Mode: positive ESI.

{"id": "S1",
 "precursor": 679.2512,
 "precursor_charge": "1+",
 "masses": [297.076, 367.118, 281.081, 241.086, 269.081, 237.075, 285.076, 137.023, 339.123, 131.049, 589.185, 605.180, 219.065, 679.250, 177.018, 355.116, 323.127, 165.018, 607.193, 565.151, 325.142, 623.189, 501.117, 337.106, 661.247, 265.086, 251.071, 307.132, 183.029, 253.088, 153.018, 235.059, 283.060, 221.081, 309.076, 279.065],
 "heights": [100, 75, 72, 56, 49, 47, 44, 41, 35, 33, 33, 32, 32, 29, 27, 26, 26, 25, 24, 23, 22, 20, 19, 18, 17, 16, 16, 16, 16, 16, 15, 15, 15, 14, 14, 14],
 "annotation": ["C17H13O5+", "", "C17H13O4+", "C15H13O3+", "C16H13O4+", "C12H13O5+", "C16H13O5+", "C7H5O3+", "", "C9H7O+", "", "C28H35ClNaO11+", "C12H11O4+", "C32H45ClNaO12+ precursor", "C9H5O4+", "", "", "C8H5O4+", "", "", "", "C28H37ClNaO12+", "C22H26ClO11+", "", "", "C17H13O3+", "C16H11O3+", "", "C8H7O5+", "", "C7H5O4+", "", "C16H11O5+", "C12H13O4+", "", "C17H11O4+"]}
-> Likely formula C32H45ClO12 ([M+Na]+, ion C32H45ClNaO12+). A better scan would help confirm this. Retention time: 464 s.

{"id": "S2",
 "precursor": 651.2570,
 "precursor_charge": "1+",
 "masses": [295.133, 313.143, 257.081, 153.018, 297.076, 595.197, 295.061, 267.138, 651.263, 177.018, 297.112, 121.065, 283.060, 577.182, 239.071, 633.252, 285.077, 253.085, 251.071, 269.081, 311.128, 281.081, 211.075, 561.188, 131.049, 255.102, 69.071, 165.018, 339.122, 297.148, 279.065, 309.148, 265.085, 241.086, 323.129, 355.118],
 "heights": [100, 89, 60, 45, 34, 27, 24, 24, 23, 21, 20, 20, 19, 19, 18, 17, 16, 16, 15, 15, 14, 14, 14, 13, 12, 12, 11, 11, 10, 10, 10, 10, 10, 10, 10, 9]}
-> Losses from the precursor: C4H8 to 595.197. Small ions: 69.071 C5H9+. Tentative formulas, best first: C39H39O9+, score 0.13. Retention time: 461 s.

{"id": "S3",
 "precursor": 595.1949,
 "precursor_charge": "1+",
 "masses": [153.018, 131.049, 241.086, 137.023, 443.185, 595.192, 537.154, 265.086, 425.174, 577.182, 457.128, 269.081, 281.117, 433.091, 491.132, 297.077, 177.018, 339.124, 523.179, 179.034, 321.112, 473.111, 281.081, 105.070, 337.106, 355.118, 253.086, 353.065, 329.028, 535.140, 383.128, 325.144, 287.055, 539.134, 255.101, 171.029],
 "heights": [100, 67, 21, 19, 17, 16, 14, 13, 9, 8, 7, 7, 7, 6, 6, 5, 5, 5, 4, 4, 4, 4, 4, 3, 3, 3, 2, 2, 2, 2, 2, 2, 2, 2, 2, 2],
 "annotation": ["C7H5O4+", "C9H7O+", "C15H13O3+", "C7H5O3+", "C28H27O5+", "C35H31O9+ precursor", "C32H25O8+", "C17H13O3+", "C28H25O4+", "", "C27H21O7+", "C16H13O4+", "C18H17O3+", "C24H17O8+", "C27H23O9+", "C17H13O5+", "C9H5O4+", "C20H19O5+", "", "", "", "", "", "", "", "", "", "", "", "", "", "", "", "", "", ""]}
-> Ion formula probably C35H31O9+. A better scan would help confirm this. Retention time: 462 s.

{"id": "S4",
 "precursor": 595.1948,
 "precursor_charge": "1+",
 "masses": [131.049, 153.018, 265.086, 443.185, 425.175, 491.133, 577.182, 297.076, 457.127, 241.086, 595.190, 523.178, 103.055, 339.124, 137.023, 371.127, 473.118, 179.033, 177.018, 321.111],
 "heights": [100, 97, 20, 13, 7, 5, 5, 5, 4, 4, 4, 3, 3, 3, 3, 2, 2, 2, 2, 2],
 "annotation": ["C9H7O+", "C7H5O4+", "C17H13O3+", "C28H27O5+", "C28H25O4+", "C27H23O9+", "C35H29O8+", "C17H13O5+", "C27H21O7+", "C15H13O3+", "C35H31O9+ precursor", "", "", "", "", "", "", "", "", ""]}
-> Ion formula probably C35H31O9+. A better scan would help confirm this. Retention time: 461 s.

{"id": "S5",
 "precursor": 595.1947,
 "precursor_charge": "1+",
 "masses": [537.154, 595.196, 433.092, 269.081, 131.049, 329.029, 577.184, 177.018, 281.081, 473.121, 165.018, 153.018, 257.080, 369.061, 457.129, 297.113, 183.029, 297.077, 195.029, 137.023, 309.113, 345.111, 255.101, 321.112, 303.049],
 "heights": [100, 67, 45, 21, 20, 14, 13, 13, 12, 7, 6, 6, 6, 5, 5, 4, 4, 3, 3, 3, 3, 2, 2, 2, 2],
 "annotation": ["C32H25O8+", "C35H31O9+ precursor", "C24H17O8+", "C16H13O4+", "C9H7O+", "C16H9O8+", "C35H29O8+", "C9H5O4+", "C17H13O4+", "C27H21O8+", "C8H5O4+", "C7H5O4+", "C15H13O4+", "C19H13O8+", "C27H21O7+", "C18H17O4+", "", "", "", "", "", "", "", "", ""]}
-> Ion formula probably C35H31O9+. Retention time: 463 s.

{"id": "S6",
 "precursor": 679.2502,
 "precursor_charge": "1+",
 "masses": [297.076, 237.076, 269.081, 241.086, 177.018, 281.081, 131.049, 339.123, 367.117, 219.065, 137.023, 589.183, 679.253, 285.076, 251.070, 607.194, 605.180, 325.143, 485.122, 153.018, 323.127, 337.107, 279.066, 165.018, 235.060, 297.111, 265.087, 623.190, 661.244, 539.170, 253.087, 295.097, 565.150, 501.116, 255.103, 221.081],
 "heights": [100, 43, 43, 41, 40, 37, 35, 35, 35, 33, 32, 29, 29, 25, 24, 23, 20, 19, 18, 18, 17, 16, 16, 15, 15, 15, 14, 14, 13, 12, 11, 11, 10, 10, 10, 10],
 "annotation": ["C17H13O5+", "C12H13O5+", "C16H13O4+", "C15H13O3+", "C9H5O4+", "C17H13O4+", "C9H7O+", "", "", "C12H11O4+", "C7H5O3+", "", "C32H45ClNaO12+ precursor", "C16H13O5+", "", "", "C28H35ClNaO11+", "", "C22H26ClO10+", "C7H5O4+", "", "", "C17H11O4+", "C8H5O4+", "C12H11O5+", "", "C17H13O3+", "C28H37ClNaO12+", "", "C26H32ClO10+", "C16H13O3+", "C18H15O4+", "", "", "C16H15O3+", "C12H13O4+"]}
-> Likely formula C32H45ClO12 ([M+Na]+, ion C32H45ClNaO12+). A better scan would help confirm this. Retention time: 462 s.

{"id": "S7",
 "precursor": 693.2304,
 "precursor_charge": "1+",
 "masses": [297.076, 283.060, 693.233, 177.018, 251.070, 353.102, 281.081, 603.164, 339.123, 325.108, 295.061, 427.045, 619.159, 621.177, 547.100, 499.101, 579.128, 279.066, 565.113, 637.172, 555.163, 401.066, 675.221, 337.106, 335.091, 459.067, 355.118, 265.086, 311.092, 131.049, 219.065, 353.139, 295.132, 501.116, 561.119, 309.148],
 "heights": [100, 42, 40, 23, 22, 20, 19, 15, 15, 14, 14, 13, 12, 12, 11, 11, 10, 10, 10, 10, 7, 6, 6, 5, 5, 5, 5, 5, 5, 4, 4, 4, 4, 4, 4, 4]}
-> Tentative formulas, best first: C33H42O14P+, score 0.50; C40H37O11+, score 0.17. Top candidate: [M+H]+ of C33H41O14P. Assuming C33H42O14P+: main product ions: 675.221 C33H40O13P+, 637.172 C29H34O14P+, 621.177 C29H34O13P+, 619.159 C29H32O13P+, 603.164 C29H32O12P+, 579.128 C26H28O13P+, 565.113 C25H26O13P+, 547.100 C25H24O12P+, 499.101 C21H24O12P+, 459.067 C18H20O12P+, 427.045 C17H16O11P+, 401.066 C16H18O10P+, 355.118 C20H19O6+, 339.123 C20H19O5+, 325.108 C19H17O5+, 311.092 C18H15O5+, 297.076 C17H13O5+, 295.061 C17H11O5+, 283.060 C16H11O5+, 281.081 C17H13O4+, 279.066 C17H11O4+, 265.086 C17H13O3+, 251.070 C16H11O3+, 177.018 C9H5O4+. Retention time: 463 s.

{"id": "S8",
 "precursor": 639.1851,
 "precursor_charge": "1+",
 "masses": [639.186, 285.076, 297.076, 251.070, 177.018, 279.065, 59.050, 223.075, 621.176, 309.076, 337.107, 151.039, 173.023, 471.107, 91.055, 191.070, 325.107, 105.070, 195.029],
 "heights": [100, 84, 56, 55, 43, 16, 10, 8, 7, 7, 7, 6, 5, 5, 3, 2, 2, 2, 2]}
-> Tentative formulas, best first: C36H31O11+, score 0.52; C24H35N2O18+, score 0.20. Top candidate: [M+H]+ of C36H30O11. Assuming C36H31O11+: peaks explained: 621.176 C36H29O10+, 471.107 C27H19O8+, 337.107 C20H17O5+, 309.076 C18H13O5+, 297.076 C17H13O5+, 285.076 C16H13O5+, 279.065 C17H11O4+, 251.070 C16H11O3+, 223.075 C15H11O2+, 177.018 C9H5O4+, 151.039 C8H7O3+, 59.050 C3H7O+. Retention time: 461 s.

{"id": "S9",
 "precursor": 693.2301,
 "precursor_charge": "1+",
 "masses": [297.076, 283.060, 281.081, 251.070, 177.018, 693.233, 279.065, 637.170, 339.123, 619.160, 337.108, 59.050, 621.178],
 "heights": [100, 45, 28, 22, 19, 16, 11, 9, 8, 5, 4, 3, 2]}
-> Tentative formulas, best first: C40H37O11+, score 0.10. Retention time: 462 s.

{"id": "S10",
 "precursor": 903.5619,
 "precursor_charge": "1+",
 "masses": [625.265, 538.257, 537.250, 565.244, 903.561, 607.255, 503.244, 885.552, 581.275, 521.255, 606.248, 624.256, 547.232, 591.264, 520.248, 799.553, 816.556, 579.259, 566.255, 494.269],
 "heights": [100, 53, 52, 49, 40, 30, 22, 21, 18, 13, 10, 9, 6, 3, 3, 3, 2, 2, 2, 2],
 "annotation": ["C35H37N4O7+", "", "C32H33N4O4+", "C33H33N4O5+", "C55H75N4O7+ precursor", "C35H35N4O6+", "", "C55H73N4O6+", "C34H37N4O5+", "", "C37H36NO7+", "", "", "", "", "", "", "", "", ""]}
-> [M+H]+ of C55H74N4O7; a weak lead is C=Cc1c(C)c2cc3nc(c4c5nc(cc6[nH]c(cc1[nH]2)c(C)c6CC)C(C)=C5C(=O)OC4(O)C(=O)OC)C(CCC(=O)OCC=C(C)CCCC(C)CCCC(C)CCCC(C)C)C3C or something close to it. Likely class: Tetrapyrroles and derivatives. Retention time: 463 s.
Chance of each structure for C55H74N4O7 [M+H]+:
63% C=Cc1c(C)c2cc3nc(c4c5nc(cc6[nH]c(cc1[nH]2)c(C)c6CC)C(C)=C5C(=O)OC4(O)C(=O)OC)C(CCC(=O)OCC=C(C)CCCC(C)CCCC(C)CCCC(C)C)C3C
37% none of these

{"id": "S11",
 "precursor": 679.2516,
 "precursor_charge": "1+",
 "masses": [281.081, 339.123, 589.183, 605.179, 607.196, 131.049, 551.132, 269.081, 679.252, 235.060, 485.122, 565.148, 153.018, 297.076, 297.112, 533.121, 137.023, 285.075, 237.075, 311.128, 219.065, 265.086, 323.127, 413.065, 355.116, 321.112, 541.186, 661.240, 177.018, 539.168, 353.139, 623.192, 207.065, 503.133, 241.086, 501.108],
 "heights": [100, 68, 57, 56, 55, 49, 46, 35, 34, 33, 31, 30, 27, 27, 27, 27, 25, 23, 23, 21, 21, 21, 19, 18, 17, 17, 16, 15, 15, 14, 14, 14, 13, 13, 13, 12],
 "annotation": ["C17H13O4+", "", "", "C28H35ClNaO11+", "", "C9H7O+", "C24H29ClNaO11+", "C16H13O4+", "C32H45ClNaO12+ precursor", "C12H11O5+", "C22H26ClO10+", "C25H31ClNaO11+", "C7H5O4+", "", "", "C24H27ClNaO10+", "C7H5O3+", "", "C12H13O5+", "", "C12H11O4+", "C17H13O3+", "", "C18H18ClO9+", "", "C20H17O4+", "C26H34ClO10+", "C32H43ClNaO11+", "C9H5O4+", "", "C21H21O5+", "", "C11H11O4+", "C22H28ClO11+", "C15H13O3+", ""]}
-> Likely formula C32H45ClO12 ([M+Na]+, ion C32H45ClNaO12+). A better scan would help confirm this. Retention time: 461 s.

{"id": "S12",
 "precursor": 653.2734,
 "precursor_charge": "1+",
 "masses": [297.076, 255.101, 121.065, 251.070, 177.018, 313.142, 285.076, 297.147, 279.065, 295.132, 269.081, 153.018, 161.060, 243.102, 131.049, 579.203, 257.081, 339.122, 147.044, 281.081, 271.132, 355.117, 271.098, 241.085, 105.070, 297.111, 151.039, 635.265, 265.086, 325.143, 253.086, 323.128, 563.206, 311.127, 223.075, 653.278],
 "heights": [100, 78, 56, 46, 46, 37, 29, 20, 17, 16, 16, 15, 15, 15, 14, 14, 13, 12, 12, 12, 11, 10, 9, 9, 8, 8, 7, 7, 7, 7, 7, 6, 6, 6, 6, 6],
 "annotation": ["C17H13O5+", "C16H15O3+", "C8H9O+", "C16H11O3+", "C9H5O4+", "C19H21O4+", "C16H13O5+", "", "C17H11O4+", "C19H19O3+", "C16H13O4+", "C7H5O4+", "C10H9O2+", "C15H15O3+", "C9H7O+", "C35H31O8+", "C15H13O4+", "C20H19O5+", "C9H7O2+", "C17H13O4+", "C17H19O3+", "C20H19O6+", "C16H15O4+", "C15H13O3+", "C8H9+", "C18H17O4+", "C8H7O3+", "C39H39O8+", "C17H13O3+", "C20H21O4+", "C16H13O3+", "C20H19O4+", "C35H31O7+", "C19H19O4+", "C15H11O2+", "C39H41O9+ precursor"]}
-> Ion formula probably C39H41O9+. Retention time: 463 s.

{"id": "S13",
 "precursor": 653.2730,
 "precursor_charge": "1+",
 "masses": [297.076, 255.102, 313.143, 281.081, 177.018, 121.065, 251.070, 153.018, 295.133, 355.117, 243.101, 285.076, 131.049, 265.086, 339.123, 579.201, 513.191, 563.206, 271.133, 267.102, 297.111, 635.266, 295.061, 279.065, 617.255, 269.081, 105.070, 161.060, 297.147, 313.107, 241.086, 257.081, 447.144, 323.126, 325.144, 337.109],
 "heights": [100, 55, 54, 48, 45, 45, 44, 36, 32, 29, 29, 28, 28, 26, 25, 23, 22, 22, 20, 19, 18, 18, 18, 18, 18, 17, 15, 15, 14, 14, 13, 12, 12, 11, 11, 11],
 "annotation": ["C17H13O5+", "C16H15O3+", "C19H21O4+", "C17H13O4+", "C9H5O4+", "C8H9O+", "C16H11O3+", "C7H5O4+", "C19H19O3+", "C20H19O6+", "C15H15O3+", "C16H13O5+", "C9H7O+", "C17H13O3+", "C20H19O5+", "C35H31O8+", "C31H29O7+", "C35H31O7+", "C17H19O3+", "C17H15O3+", "C18H17O4+", "C39H39O8+", "C17H11O5+", "C17H11O4+", "C39H37O7+", "C16H13O4+", "C8H9+", "C10H9O2+", "", "C18H17O5+", "C15H13O3+", "C15H13O4+", "C26H23O7+", "C20H19O4+", "C20H21O4+", "C20H17O5+"]}
-> Ion formula probably C39H41O9+. Retention time: 460 s.

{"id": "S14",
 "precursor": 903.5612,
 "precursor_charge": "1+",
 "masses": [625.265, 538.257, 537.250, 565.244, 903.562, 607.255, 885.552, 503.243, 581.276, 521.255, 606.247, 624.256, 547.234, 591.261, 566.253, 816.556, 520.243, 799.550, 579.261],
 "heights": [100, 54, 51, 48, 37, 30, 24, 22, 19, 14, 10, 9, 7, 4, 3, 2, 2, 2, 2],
 "annotation": ["C35H37N4O7+", "", "C32H33N4O4+", "C33H33N4O5+", "C55H75N4O7+ precursor", "C35H35N4O6+", "C55H73N4O6+", "", "C34H37N4O5+", "", "C37H36NO7+", "", "C33H31N4O4+", "", "", "", "", "", ""]}
-> [M+H]+ of C55H74N4O7; a weak lead is C=Cc1c(C)c2cc3nc(c4c5nc(cc6[nH]c(cc1[nH]2)c(C)c6CC)C(C)=C5C(=O)OC4(O)C(=O)OC)C(CCC(=O)OCC=C(C)CCCC(C)CCCC(C)CCCC(C)C)C3C or something close to it. Retention time: 464 s.
Chance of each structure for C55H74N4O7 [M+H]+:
63% C=Cc1c(C)c2cc3nc(c4c5nc(cc6[nH]c(cc1[nH]2)c(C)c6CC)C(C)=C5C(=O)OC4(O)C(=O)OC)C(CCC(=O)OCC=C(C)CCCC(C)CCCC(C)CCCC(C)C)C3C
37% none of these

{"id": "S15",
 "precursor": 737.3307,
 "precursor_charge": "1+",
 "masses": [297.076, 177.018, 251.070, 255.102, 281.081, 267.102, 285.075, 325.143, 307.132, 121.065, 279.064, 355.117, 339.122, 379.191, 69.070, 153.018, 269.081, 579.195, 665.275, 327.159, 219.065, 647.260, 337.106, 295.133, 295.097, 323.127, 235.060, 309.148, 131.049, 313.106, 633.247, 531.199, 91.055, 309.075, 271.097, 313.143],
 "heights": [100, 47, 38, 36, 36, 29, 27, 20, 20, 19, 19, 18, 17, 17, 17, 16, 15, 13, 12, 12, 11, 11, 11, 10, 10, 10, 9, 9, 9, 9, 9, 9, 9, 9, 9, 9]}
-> Small ions: 121.065 C8H9O+, 91.055 C7H7+, 69.070 C5H9+. Tentative formulas, best first: C44H49O10+, score 0.14. Retention time: 465 s.

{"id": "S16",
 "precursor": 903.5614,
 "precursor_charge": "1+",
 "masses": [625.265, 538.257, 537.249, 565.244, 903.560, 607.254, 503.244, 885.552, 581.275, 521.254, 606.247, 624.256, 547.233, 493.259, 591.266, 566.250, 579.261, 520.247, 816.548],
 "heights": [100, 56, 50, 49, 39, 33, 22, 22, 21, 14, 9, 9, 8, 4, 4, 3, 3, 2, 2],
 "annotation": ["C35H37N4O7+", "", "C32H33N4O4+", "C33H33N4O5+", "C55H75N4O7+ precursor", "C35H35N4O6+", "", "C55H73N4O6+", "C34H37N4O5+", "", "C37H36NO7+", "", "C33H31N4O4+", "", "", "", "", "", ""]}
-> [M+H]+ of C55H74N4O7; a weak lead is C=Cc1c(C)c2cc3nc(c4c5nc(cc6[nH]c(cc1[nH]2)c(C)c6CC)C(C)=C5C(=O)OC4(O)C(=O)OC)C(CCC(=O)OCC=C(C)CCCC(C)CCCC(C)CCCC(C)C)C3C or something close to it. Likely class: Tetrapyrroles and derivatives. Retention time: 461 s.
Chance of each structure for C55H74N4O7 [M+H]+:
63% C=Cc1c(C)c2cc3nc(c4c5nc(cc6[nH]c(cc1[nH]2)c(C)c6CC)C(C)=C5C(=O)OC4(O)C(=O)OC)C(CCC(=O)OCC=C(C)CCCC(C)CCCC(C)CCCC(C)C)C3C
37% none of these

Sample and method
Organism or sample type: Glycyrrhiza lepidota
Acquired on: Orbitrap Fusion
Sample: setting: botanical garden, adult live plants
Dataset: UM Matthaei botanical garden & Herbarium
Tags: Plant peptides
